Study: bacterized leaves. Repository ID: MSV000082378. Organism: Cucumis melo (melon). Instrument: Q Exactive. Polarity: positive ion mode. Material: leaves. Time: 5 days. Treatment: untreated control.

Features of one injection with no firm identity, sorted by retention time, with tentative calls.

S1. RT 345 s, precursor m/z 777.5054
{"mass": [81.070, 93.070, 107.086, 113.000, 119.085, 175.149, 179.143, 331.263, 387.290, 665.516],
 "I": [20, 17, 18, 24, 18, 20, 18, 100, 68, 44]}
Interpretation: Small ions: 119.085 C9H11+, 107.086 C8H11+, 93.070 C7H9+, 81.070 C6H9+.

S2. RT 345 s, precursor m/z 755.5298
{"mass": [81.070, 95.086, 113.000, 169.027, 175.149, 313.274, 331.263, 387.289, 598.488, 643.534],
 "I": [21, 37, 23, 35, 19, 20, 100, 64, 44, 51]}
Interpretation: Small ions: 95.086 C7H11+, 81.070 C6H9+.

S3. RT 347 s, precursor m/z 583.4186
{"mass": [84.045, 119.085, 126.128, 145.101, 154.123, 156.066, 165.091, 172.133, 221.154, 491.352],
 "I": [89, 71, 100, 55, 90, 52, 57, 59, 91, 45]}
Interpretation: Small ions: 172.133 C9H18NO2+, 156.066 C7H10NO3+, 154.123 C9H16NO+, 145.101 C11H13+, 126.128 C8H16N+, 119.085 C9H11+, 84.045 C4H6NO+. Possible markers: 84.045 (glutamate or glutamine fragment).

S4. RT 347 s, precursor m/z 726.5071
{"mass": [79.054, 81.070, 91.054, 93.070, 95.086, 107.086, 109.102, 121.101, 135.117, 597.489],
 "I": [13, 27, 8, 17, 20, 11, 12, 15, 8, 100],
 "ion": ["C6H7+", "C6H9+", "C7H7+", "C7H9+", "C7H11+", "C8H11+", "C8H13+", "C9H13+", "C10H15+", "C39H65O4+ (CH8NO4P lost)"]}
Interpretation: [M+NH4]+ of C40H69O8P; a weak lead is CCC=CCC=CCC=CCCCCCCCC(=O)OC(COC(=O)CCCCCCCC=CCC=CCCCCC)COP(=O)(O)OC or something close to it.
Structure candidates for C40H69O8P [M+NH4]+, most likely first: CCC=CCC=CCC=CCCCCCCCC(=O)OC(COC(=O)CCCCCCCC=CCC=CCCCCC)COP(=O)(O)OC: 0.66 | CCC=CCC=CCC=CCCCCCCCCCC(=O)OC(COC(=O)CCCCCCCC=CCC=CCCC)COP(=O)(O)OC: 0.04 | other: 0.30

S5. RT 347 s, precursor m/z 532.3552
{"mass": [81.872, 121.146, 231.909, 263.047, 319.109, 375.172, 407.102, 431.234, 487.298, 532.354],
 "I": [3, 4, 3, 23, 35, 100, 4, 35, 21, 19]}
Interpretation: Candidate ion formulas, none certain: C31H51NO4P+ (score 0.74, explains 81%). Top candidate: [M+H]+ of C31H50NO4P. Assuming C31H51NO4P+: peaks explained: 487.298 C29H44O4P+, 431.234 C25H36O4P+, 375.172 C21H28O4P+, 319.109 C17H20O4P+, 263.047 C13H12O4P+. Precursor loses C2H7N to 487.298.

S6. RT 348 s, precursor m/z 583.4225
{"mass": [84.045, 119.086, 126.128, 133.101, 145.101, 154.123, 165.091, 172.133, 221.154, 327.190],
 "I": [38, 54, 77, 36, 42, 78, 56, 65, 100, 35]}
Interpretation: Candidate ion formulas, none certain: C34H55N4O4+ (score 0.34, explains 95%). Small ions: 172.133 C9H18NO2+, 154.123 C9H16NO+, 145.101 C11H13+, 133.101 C10H13+, 126.128 C8H16N+, 119.086 C9H11+, 84.045 C4H6NO+. Possible markers: 84.045 (glutamate or glutamine fragment).

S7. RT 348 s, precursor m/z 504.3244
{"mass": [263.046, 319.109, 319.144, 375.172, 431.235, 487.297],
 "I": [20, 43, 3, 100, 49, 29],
 "ion": ["C13H12O4P+", "C17H20O4P+ (C12H27N lost)", "", "C21H28O4P+ (C8H19N lost)", "C25H36O4P+ (C4H11N lost)", "C29H44O4P+ (NH3 lost)"]}
Interpretation: Tentatively CC(C)(C)c1cc2c(c(C(C)(C)C)c1)OP(=O)(O)Oc1c(cc(C(C)(C)C)cc1C(C)(C)C)C2 (C29H43O4P, [M+NH4]+).
Structure candidates for C29H43O4P [M+NH4]+, most likely first: CC(C)(C)c1cc2c(c(C(C)(C)C)c1)OP(=O)(O)Oc1c(cc(C(C)(C)C)cc1C(C)(C)C)C2: 0.63 | other: 0.37

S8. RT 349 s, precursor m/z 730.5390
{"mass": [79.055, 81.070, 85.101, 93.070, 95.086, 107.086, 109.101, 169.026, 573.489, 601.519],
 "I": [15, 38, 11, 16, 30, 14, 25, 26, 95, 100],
 "ion": ["C6H7+", "C6H9+", "C6H13+", "C7H9+", "C7H11+", "C8H11+", "C8H13+", "C4H10O5P+", "C37H65O4+ (C3H12NO4P lost)", "C39H69O4+ (CH8NO4P lost)"]}
Interpretation: Ion formula probably C40H77NO8P+.

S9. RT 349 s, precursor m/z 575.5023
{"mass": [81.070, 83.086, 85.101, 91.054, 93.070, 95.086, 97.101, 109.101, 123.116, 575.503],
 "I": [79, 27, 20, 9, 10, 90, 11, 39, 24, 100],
 "ion": ["C6H9+", "C6H11+", "C6H13+", "C7H7+", "C7H9+", "C7H11+", "C7H13+", "C8H13+", "C9H15+", "C37H67O4+ precursor"]}
Interpretation: Ion formula probably C37H67O4+. The call may need more than this one scan.

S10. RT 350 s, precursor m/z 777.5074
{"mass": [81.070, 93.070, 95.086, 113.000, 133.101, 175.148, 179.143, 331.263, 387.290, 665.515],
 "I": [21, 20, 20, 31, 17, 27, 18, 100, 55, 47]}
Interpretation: Small ions: 133.101 C10H13+, 95.086 C7H11+, 93.070 C7H9+, 81.070 C6H9+.

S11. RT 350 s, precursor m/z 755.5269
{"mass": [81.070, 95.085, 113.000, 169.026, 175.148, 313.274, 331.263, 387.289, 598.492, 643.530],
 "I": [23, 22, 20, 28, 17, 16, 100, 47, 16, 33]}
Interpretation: Candidate ion formulas, none certain: C41H77N2O6P2+ (score 0.08, explains 100%). Small ions: 95.085 C7H11+, 81.070 C6H9+.

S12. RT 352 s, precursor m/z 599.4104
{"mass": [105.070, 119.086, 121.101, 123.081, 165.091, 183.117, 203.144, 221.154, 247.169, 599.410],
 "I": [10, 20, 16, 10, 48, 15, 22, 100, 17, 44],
 "ion": ["C8H9+", "C9H11+", "C9H13+", "C8H11O+", "C10H13O2+", "C14H15+", "C14H19O+", "C14H21O2+", "C16H23O2+", "C40H55O4+ precursor"]}
Interpretation: Ion formula probably C40H55O4+.

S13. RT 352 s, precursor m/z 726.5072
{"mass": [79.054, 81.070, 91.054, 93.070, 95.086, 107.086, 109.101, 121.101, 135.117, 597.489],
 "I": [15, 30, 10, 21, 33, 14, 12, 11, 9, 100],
 "ion": ["C6H7+", "C6H9+", "C7H7+", "C7H9+", "C7H11+", "C8H11+", "C8H13+", "C9H13+", "C10H15+", "C39H65O4+ (CH8NO4P lost)"]}
Interpretation: [M+NH4]+ of C40H69O8P; a weak lead is CCC=CCC=CCC=CCCCCCCCC(=O)OC(COC(=O)CCCCCCCC=CCC=CCCCCC)COP(=O)(O)OC or something close to it. Likely class: Glycerophospholipids.
Structure candidates for C40H69O8P [M+NH4]+, most likely first: CCC=CCC=CCC=CCCCCCCCC(=O)OC(COC(=O)CCCCCCCC=CCC=CCCCCC)COP(=O)(O)OC: 0.65 | CCC=CCC=CCC=CCCCCCCCCCC(=O)OC(COC(=O)CCCCCCCC=CCC=CCCC)COP(=O)(O)OC: 0.04 | other: 0.31

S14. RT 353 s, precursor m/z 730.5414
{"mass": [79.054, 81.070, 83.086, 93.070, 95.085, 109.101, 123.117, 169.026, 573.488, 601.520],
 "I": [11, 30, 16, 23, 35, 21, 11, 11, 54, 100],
 "ion": ["C6H7+", "C6H9+", "C6H11+", "C7H9+", "C7H11+", "C8H13+", "C9H15+", "C4H10O5P+", "C37H65O4+ (C3H12NO4P lost)", "C39H69O4+ (CH8NO4P lost)"]}
Interpretation: Ion formula probably C40H77NO8P+.

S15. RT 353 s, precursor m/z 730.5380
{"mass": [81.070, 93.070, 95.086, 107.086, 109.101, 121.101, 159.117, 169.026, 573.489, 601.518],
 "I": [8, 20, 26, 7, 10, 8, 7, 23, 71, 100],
 "ion": ["C6H9+", "C7H9+", "C7H11+", "C8H11+", "C8H13+", "C9H13+", "C12H15+", "C4H10O5P+", "C37H65O4+ (C3H12NO4P lost)", "C39H69O4+ (CH8NO4P lost)"]}
Interpretation: Ion formula probably C40H77NO8P+.

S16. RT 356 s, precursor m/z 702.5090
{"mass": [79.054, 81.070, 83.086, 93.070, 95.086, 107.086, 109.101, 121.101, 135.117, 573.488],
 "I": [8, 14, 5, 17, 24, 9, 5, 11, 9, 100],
 "ion": ["C6H7+", "C6H9+", "C6H11+", "C7H9+", "C7H11+", "C8H11+", "C8H13+", "C9H13+", "C10H15+", "C37H65O4+ (CH8NO4P lost)"]}
Interpretation: [M+NH4]+ of C38H69O8P; a weak lead is CCC=CCC=CCC=CCCCCCCCC(=O)OC(COC(=O)CCCCCCCCCCCCCCC)COP(=O)(O)OC or something close to it. Likely class: Glycerophospholipids.
Structure candidates for C38H69O8P [M+NH4]+, most likely first: CCC=CCC=CCC=CCCCCCCCC(=O)OC(COC(=O)CCCCCCCCCCCCCCC)COP(=O)(O)OC: 0.61 | CCC=CCC=CCC=CCCCCCCCC(=O)OCC(COP(=O)(O)OC)OC(=O)CCCCCCCCCCCCCCC (in silico): 0.04 | other: 0.35

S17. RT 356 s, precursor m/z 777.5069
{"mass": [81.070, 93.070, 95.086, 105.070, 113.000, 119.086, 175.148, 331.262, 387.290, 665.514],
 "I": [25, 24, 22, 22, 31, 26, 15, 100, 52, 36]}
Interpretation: Small ions: 119.086 C9H11+, 105.070 C8H9+, 95.086 C7H11+, 93.070 C7H9+, 81.070 C6H9+.

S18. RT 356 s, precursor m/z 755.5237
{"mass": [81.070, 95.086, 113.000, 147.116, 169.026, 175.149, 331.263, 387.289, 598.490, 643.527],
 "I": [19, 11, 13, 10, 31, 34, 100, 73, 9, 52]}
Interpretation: Small ions: 147.116 C11H15+, 95.086 C7H11+, 81.070 C6H9+.

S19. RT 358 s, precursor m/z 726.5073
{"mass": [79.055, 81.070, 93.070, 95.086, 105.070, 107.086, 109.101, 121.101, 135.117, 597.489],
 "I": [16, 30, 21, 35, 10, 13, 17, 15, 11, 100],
 "ion": ["C6H7+", "C6H9+", "C7H9+", "C7H11+", "C8H9+", "C8H11+", "C8H13+", "C9H13+", "C10H15+", "C39H65O4+ (CH8NO4P lost)"]}
Interpretation: [M+NH4]+ of C40H69O8P; a weak lead is CCC=CCC=CCC=CCCCCCCCC(=O)OC(COC(=O)CCCCCCCC=CCC=CCCCCC)COP(=O)(O)OC or something close to it.
Structure candidates for C40H69O8P [M+NH4]+, most likely first: CCC=CCC=CCC=CCCCCCCCC(=O)OC(COC(=O)CCCCCCCC=CCC=CCCCCC)COP(=O)(O)OC: 0.66 | CCC=CCC=CCC=CCCCCCCCCCC(=O)OC(COC(=O)CCCCCCCC=CCC=CCCC)COP(=O)(O)OC: 0.04 | other: 0.30

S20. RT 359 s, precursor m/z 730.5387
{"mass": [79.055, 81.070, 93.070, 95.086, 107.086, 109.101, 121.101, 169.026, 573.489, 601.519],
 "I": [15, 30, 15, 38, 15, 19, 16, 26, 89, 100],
 "ion": ["C6H7+", "C6H9+", "C7H9+", "C7H11+", "C8H11+", "C8H13+", "C9H13+", "C4H10O5P+", "C37H65O4+ (C3H12NO4P lost)", "C39H69O4+ (CH8NO4P lost)"]}
Interpretation: Ion formula probably C40H77NO8P+.

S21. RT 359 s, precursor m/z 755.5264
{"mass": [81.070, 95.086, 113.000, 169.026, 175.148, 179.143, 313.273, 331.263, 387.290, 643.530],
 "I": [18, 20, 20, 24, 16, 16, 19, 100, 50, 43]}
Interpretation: Small ions: 95.086 C7H11+, 81.070 C6H9+.

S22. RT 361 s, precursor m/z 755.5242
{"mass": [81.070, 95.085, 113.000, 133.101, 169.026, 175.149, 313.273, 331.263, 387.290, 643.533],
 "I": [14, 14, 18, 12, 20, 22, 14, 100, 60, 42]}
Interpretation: Small ions: 133.101 C10H13+, 95.085 C7H11+, 81.070 C6H9+.

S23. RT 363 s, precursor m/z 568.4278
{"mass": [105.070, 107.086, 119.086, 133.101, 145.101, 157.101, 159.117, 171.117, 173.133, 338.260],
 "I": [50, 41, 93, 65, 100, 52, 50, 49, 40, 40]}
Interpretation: Candidate ion formulas, none certain: C36H59NO2P+ (score 0.10, explains 100%). Small ions: 173.133 C13H17+, 171.117 C13H15+, 159.117 C12H15+, 157.101 C12H13+, 145.101 C11H13+, 133.101 C10H13+, 119.086 C9H11+, 107.086 C8H11+, 105.070 C8H9+.

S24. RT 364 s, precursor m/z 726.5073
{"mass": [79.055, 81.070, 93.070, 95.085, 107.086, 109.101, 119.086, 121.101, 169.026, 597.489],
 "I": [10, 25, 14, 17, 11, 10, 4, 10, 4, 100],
 "ion": ["C6H7+", "C6H9+", "C7H9+", "C7H11+", "C8H11+", "C8H13+", "", "C9H13+", "", "C39H65O4+ (CH8NO4P lost)"]}
Interpretation: [M+NH4]+ of C40H69O8P; a weak lead is CCC=CCC=CCC=CCCCCCCCC(=O)OC(COC(=O)CCCCCCCC=CCC=CCCCCC)COP(=O)(O)OC or something close to it. Likely class: Glycerophospholipids.
Structure candidates for C40H69O8P [M+NH4]+, most likely first: CCC=CCC=CCC=CCCCCCCCC(=O)OC(COC(=O)CCCCCCCC=CCC=CCCCCC)COP(=O)(O)OC: 0.66 | CCC=CCC=CCC=CCCCCCCCCCC(=O)OC(COC(=O)CCCCCCCC=CCC=CCCC)COP(=O)(O)OC: 0.04 | other: 0.30

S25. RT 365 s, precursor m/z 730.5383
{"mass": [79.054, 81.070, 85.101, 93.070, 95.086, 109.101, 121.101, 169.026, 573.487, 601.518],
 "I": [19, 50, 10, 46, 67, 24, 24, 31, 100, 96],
 "ion": ["C6H7+", "C6H9+", "C6H13+", "C7H9+", "C7H11+", "C8H13+", "C9H13+", "C4H10O5P+", "C37H65O4+ (C3H12NO4P lost)", "C39H69O4+ (CH8NO4P lost)"]}
Interpretation: Likely formula C40H73O8P ([M+NH4]+, ion C40H77NO8P+). Likely class: Glycerophospholipids.
Structure candidates for C40H73O8P [M+NH4]+, most likely first: CCC=CCC=CCC=CCCCCCCCCCC(=O)OC(COC(=O)CCCCCCCCCCCCCCC)COP(=O)(O)OC: 0.10 | CCC=CCC=CCC=CCCCCCCCC(=O)OC(COC(=O)CCCCCCCCCCCCCCC)COP(=O)(O)OCCC (in silico): 0.05 | CCC=CCC=CCC=CCCCCCCCC(=O)OC(COC(=O)CCCCCCCCCCCCCCCCC)COP(=O)(O)OC: 0.04 | other: 0.81

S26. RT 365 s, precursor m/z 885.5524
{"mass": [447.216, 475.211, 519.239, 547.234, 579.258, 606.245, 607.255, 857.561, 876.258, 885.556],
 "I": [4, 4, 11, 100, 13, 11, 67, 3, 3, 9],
 "ion": ["", "", "C32H31N4O3+", "C33H31N4O4+", "", "", "C35H35N4O6+", "", "", "C55H73N4O6+ precursor"]}
Interpretation: [M+H]+ of C55H72N4O6; a weak lead is Pheophytin-b, C=Cc1c(C)c2cc3nc(c4c5[nH]c(cc6nc(cc1[nH]2)C(C=O)=C6CC)c(C)c5C(=O)C4C(=O)OC)C(CCC(=O)OCC=C(C)CCCC(C)CCCC(C)CCCC(C)C)C3C or something close to it. Likely class: Tetrapyrroles and derivatives.
Structure candidates for C55H72N4O6 [M+H]+, most likely first: Pheophytin-b, C=Cc1c(C)c2cc3nc(c4c5[nH]c(cc6nc(cc1[nH]2)C(C=O)=C6CC)c(C)c5C(=O)C4C(=O)OC)C(CCC(=O)OCC=C(C)CCCC(C)CCCC(C)CCCC(C)C)C3C: 0.66 | other: 0.34

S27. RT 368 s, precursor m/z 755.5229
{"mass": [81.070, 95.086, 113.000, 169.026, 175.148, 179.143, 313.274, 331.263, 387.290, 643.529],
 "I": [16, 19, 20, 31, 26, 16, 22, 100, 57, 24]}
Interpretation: Candidate ion formulas, none certain: C42H76O9P+ (score 0.67, explains 97%). Top candidate: [M+H]+ of C42H75O9P. Assuming C42H76O9P+: fragments: 643.529 C41H71O5+, 387.290 C25H39O3+, 331.263 C22H35O2+, 313.274 C19H37O3+, 179.143 C12H19O+, 175.148 C13H19+, 169.026 C4H10O5P+, 113.000 CH6O4P+, 95.086 C7H11+, 81.070 C6H9+.

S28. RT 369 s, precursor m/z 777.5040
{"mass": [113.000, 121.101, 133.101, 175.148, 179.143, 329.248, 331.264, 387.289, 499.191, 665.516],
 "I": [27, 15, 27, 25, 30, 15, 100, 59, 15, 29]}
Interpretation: Small ions: 133.101 C10H13+, 121.101 C9H13+.

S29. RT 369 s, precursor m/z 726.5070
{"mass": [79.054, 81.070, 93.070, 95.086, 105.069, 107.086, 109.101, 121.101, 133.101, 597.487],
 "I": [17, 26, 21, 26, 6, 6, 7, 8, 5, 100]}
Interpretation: The ion is C40H73NO8P+.

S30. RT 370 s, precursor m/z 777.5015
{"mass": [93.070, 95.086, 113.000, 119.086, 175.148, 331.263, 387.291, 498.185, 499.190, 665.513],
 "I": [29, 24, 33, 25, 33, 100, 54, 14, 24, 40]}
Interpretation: Small ions: 119.086 C9H11+, 95.086 C7H11+, 93.070 C7H9+.

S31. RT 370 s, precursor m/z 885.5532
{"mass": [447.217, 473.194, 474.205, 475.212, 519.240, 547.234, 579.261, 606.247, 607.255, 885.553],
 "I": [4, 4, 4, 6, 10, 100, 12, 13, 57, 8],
 "ion": ["", "", "", "", "C32H31N4O3+", "C33H31N4O4+", "C34H35N4O5+", "C35H34N4O6+•", "C35H35N4O6+", "C55H73N4O6+ precursor"]}
Interpretation: [M+H]+ of C55H72N4O6; a weak lead is Pheophytin-b, C=Cc1c(C)c2cc3nc(c4c5[nH]c(cc6nc(cc1[nH]2)C(C=O)=C6CC)c(C)c5C(=O)C4C(=O)OC)C(CCC(=O)OCC=C(C)CCCC(C)CCCC(C)CCCC(C)C)C3C or something close to it. Likely class: Tetrapyrroles and derivatives.
Structure candidates for C55H72N4O6 [M+H]+, most likely first: Pheophytin-b, C=Cc1c(C)c2cc3nc(c4c5[nH]c(cc6nc(cc1[nH]2)C(C=O)=C6CC)c(C)c5C(=O)C4C(=O)OC)C(CCC(=O)OCC=C(C)CCCC(C)CCCC(C)CCCC(C)C)C3C: 0.66 | other: 0.34

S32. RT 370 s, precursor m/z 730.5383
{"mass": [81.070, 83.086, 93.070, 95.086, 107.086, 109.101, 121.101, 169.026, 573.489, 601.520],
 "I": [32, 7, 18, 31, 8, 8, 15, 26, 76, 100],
 "ion": ["C6H9+", "C6H11+", "C7H9+", "C7H11+", "C8H11+", "C8H13+", "C9H13+", "C4H10O5P+", "C37H65O4+ (C3H12NO4P lost)", "C39H69O4+ (CH8NO4P lost)"]}
Interpretation: Ion formula probably C40H77NO8P+.

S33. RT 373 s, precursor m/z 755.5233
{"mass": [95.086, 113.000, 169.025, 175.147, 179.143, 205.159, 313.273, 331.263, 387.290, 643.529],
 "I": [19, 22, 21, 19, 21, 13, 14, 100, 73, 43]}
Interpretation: Small ions: 95.086 C7H11+.

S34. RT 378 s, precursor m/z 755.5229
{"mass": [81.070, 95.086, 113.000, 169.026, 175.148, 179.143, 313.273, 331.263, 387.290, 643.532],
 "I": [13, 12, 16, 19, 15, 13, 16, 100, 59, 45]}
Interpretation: Candidate ion formulas, none certain: C42H76O9P+ (score 0.65, explains 100%). Top candidate: [M+H]+ of C42H75O9P. Assuming C42H76O9P+: peaks explained: 643.532 C41H71O5+, 387.290 C25H39O3+, 331.263 C22H35O2+, 313.273 C19H37O3+, 179.143 C12H19O+, 175.148 C13H19+, 169.026 C4H10O5P+, 113.000 CH6O4P+, 95.086 C7H11+, 81.070 C6H9+.
